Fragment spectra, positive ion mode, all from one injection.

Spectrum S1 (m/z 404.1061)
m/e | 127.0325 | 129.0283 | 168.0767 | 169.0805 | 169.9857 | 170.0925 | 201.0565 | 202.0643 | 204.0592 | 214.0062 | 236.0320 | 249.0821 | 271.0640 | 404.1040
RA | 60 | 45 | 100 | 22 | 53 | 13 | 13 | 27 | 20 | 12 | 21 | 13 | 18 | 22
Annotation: Fragments with one fitting formula: 170.0925 C7H12N3O2+. Observed at 0.9 min.

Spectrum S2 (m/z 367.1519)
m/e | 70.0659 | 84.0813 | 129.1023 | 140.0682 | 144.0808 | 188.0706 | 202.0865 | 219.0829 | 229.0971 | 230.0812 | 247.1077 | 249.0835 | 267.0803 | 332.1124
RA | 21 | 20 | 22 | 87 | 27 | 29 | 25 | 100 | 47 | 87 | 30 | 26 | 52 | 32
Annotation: Fragments with one fitting formula: 144.0808 C10H10N+, 129.1023 C6H13N2O+, 70.0659 C4H8N+. Often a marker: 70.0659 (proline immonium); isomers are possible. Observed at 0.8 min.

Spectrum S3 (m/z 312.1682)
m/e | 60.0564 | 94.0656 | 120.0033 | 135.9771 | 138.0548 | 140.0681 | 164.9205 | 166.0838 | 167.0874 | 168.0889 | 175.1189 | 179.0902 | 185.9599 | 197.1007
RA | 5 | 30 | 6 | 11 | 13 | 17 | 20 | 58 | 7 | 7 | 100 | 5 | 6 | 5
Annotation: Fragments with one fitting formula: 168.0889 C6H10N5O+, 94.0656 C6H8N+. Observed at 0.8 min.

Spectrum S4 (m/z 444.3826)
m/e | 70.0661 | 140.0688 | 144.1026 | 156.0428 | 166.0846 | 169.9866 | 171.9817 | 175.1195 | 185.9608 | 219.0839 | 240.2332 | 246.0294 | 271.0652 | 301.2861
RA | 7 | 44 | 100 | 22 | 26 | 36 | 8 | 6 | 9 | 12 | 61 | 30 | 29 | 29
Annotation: Fragments with one fitting formula: 144.1026 C7H14NO2+. Observed at 0.8 min.

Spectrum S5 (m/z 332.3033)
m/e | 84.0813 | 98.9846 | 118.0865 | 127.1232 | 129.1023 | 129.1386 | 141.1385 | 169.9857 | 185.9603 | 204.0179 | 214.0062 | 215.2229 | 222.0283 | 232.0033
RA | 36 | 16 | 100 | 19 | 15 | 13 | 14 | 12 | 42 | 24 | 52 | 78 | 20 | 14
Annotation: Fragments with one fitting formula: 127.1232 C7H15N2+, 118.0865 C5H12NO2+, 84.0813 C5H10N+. Often a marker: 84.0813 (lysine or pipecolate immonium); isomers are possible. Observed at 0.9 min.

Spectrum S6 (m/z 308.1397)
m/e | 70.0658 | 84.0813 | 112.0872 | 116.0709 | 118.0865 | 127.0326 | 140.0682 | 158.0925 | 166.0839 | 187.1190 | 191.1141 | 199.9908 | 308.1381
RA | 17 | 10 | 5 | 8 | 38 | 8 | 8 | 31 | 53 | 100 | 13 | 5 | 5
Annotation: Fragments with one fitting formula: 158.0925 C6H12N3O2+, 118.0865 C5H12NO2+, 70.0658 C4H8N+. Often a marker: 70.0658 (proline immonium); isomers are possible. Observed at 0.9 min.

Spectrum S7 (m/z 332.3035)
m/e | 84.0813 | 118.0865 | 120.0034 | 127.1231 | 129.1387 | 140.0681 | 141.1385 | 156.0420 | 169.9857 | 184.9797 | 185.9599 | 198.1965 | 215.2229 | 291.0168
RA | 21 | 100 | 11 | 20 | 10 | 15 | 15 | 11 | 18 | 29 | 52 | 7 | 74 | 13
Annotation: Fragments with one fitting formula: 127.1231 C7H15N2+, 118.0865 C5H12NO2+, 84.0813 C5H10N+. Often a marker: 84.0813 (lysine or pipecolate immonium); isomers are possible. Observed at 0.8 min.

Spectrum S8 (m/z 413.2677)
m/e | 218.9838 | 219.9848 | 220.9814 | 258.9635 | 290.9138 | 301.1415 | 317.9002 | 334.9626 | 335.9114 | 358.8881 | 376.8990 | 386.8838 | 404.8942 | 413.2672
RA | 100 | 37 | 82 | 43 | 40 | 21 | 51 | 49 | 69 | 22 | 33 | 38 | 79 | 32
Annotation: Unknown. Observed at 0.6 min.

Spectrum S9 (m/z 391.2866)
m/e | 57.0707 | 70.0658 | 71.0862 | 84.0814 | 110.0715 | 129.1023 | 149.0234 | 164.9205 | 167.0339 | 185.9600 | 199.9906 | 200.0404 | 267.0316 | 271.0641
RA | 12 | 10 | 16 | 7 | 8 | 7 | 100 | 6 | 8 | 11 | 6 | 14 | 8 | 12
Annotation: Fragments with one fitting formula: 149.0234 C8H5O3+, 71.0862 C5H11+, 70.0658 C4H8N+. Often a marker: 149.0234 (phthalate); isomers are possible. Observed at 0.8 min.

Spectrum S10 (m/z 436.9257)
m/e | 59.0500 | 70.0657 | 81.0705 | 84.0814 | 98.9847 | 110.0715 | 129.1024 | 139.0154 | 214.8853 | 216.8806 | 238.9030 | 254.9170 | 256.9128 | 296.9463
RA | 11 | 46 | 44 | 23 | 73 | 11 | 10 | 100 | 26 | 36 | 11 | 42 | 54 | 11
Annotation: Reads as inorganic or metal-containing ion. Estimated probability 0.80. Observed at 0.6 min.

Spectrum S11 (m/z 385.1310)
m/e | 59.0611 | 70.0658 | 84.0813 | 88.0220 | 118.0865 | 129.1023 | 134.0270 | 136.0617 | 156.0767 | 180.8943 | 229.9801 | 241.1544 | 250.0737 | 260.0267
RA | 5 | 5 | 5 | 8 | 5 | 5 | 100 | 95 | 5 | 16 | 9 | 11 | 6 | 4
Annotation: Fragments with one fitting formula: 136.0617 C5H6N5+, 118.0865 C5H12NO2+, 70.0658 C4H8N+. Often a marker: 136.0617 (protonated adenine); isomers are possible. Observed at 0.8 min.

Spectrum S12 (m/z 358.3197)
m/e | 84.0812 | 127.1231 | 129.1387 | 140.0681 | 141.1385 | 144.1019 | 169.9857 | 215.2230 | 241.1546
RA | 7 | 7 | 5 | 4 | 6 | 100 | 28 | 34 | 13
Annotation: Fragments with one fitting formula: 144.1019 C7H14NO2+, 127.1231 C7H15N2+, 84.0812 C5H10N+. Observed at 0.8 min.

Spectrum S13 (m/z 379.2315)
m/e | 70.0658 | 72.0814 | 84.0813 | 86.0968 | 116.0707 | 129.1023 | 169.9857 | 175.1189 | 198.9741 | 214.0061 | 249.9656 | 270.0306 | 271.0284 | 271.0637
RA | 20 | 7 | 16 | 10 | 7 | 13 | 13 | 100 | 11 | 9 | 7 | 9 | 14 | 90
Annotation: Fragments with one fitting formula: 129.1023 C6H13N2O+, 84.0813 C5H10N+, 70.0658 C4H8N+. Often a marker: 84.0813 (lysine or pipecolate immonium), 70.0658 (proline immonium); isomers are possible. Observed at 0.9 min.

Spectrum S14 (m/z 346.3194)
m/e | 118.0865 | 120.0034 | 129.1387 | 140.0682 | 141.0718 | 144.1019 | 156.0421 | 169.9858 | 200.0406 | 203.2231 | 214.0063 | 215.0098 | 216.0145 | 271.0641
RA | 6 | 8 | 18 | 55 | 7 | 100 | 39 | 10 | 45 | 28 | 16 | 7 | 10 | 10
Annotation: Fragments with one fitting formula: 144.1019 C7H14NO2+, 129.1387 C7H17N2+, 118.0865 C5H12NO2+. Observed at 0.8 min.

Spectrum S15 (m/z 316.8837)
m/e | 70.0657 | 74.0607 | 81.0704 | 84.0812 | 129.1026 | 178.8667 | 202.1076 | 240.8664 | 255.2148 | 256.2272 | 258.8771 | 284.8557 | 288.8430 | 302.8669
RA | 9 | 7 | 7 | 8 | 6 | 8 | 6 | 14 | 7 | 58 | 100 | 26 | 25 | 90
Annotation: Reads as inorganic or metal-containing ion. Estimated probability 0.80. Observed at 0.6 min.

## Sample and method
Source: Vulcanidas insolatus
Instrument: Q Exactive
Preparation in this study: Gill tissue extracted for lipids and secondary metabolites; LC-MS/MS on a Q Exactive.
Run details: material: gill tissue
Title: Bathymodiolus comp
